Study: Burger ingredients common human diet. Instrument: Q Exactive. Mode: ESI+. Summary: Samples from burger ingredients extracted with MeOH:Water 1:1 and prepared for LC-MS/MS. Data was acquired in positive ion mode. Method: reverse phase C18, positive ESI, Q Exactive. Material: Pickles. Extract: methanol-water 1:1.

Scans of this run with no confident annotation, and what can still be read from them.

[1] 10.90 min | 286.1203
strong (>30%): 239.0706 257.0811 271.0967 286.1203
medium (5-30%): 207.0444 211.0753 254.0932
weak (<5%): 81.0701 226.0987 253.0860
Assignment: Precursor loses CH4O to 254.0932. Candidate ion formulas, none certain: C13H21NO4P+, score 0.47.

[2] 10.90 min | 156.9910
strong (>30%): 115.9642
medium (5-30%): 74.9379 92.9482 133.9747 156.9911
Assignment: Reads as inorganic or metal-containing ion. Estimated probability 0.80.

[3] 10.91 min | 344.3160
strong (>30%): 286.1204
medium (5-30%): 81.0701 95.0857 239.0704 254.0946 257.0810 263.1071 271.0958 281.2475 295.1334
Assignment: Composition C20H42NO3+; not identified further. This scan alone may not settle the call. Some main peaks are unassigned, so the spectrum may be mixed.
